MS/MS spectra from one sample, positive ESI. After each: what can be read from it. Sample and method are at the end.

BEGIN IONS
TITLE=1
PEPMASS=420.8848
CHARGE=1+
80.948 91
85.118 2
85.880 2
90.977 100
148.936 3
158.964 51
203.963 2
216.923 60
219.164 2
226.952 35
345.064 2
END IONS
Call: Reads as inorganic or metal-containing ion. Observed at 11.8 min.

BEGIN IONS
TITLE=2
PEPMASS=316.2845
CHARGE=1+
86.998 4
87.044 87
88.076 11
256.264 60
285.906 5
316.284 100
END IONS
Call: [M+H]+ of C18H37NO3; a weak lead is 2-[dodecyl(2-hydroxyethyl)amino]ethyl acetate, CCCCCCCCCCCCN(CCO)CCOC(C)=O or something close to it. Observed at 11.9 min.
Peak formulas, by exact mass: m/z 87.044 C4H7O2+; m/z 88.076 C4H10NO+; m/z 256.264 C16H34NO+ loss of C2H4O2; m/z 316.284 C18H38NO3+ precursor
Ranked candidates for C18H37NO3 [M+H]+: 36% 2-[dodecyl(2-hydroxyethyl)amino]ethyl acetate, CCCCCCCCCCCCN(CCO)CCOC(C)=O; 64% other

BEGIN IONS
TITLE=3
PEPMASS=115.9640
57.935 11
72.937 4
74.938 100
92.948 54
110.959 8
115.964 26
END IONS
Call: Reads as inorganic or metal-containing ion. Observed at 11.9 min.

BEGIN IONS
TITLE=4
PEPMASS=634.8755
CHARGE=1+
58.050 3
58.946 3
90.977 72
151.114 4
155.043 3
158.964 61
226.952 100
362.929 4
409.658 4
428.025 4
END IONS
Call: Reads as inorganic or metal-containing ion. Observed at 11.9 min.

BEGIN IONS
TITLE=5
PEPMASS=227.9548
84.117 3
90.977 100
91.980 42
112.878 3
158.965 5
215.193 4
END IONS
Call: Reads as inorganic or metal-containing ion. This scan alone may not settle the call. Observed at 11.9 min.

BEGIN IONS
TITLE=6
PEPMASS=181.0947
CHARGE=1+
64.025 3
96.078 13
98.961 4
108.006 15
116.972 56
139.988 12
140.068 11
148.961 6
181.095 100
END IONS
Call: Best ion formula, uncertain: C7H14N2NaO2+. Observed at 11.9 min.

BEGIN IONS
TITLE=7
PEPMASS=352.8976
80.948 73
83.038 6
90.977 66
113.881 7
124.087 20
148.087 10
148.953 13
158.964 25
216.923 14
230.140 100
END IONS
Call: Reads as inorganic or metal-containing ion. Observed at 11.8 min.

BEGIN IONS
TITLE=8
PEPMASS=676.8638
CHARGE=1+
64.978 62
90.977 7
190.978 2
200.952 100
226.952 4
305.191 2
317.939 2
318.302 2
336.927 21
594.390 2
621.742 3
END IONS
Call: Reads as inorganic or metal-containing ion. Observed at 11.9 min.

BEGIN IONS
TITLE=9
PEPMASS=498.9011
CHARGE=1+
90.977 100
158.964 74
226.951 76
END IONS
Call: Reads as salt cluster ion (C7H3O10F6Na6+). Observed at 11.8 min.

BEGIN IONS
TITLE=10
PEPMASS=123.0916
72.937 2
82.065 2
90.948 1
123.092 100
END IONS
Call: The ion is C7H11N2+. Observed at 11.8 min.

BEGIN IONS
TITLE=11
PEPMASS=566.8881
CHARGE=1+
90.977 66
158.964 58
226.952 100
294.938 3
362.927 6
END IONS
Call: Reads as inorganic or metal-containing ion. Observed at 11.8 min.

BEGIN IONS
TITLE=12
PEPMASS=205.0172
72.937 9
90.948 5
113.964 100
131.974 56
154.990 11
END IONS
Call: Reads as inorganic or metal-containing ion. Observed at 12.0 min.

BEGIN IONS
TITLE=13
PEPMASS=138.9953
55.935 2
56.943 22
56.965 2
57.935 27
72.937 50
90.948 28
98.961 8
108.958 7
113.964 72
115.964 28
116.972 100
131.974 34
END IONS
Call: Reads as inorganic or metal-containing ion. Observed at 11.9 min.

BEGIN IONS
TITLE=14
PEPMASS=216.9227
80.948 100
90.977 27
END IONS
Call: Reads as salt cluster ion (C2H2O4ClNa4+). Observed at 11.8 min.

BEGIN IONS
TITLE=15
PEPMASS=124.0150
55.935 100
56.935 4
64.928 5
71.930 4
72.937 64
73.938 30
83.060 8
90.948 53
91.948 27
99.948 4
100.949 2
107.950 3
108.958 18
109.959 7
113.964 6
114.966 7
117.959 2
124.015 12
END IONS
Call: Reads as inorganic or metal-containing ion. This scan alone may not settle the call. Observed at 12.0 min.

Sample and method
Source given for the study: environmental samples
Acquired on: Q Exactive
Study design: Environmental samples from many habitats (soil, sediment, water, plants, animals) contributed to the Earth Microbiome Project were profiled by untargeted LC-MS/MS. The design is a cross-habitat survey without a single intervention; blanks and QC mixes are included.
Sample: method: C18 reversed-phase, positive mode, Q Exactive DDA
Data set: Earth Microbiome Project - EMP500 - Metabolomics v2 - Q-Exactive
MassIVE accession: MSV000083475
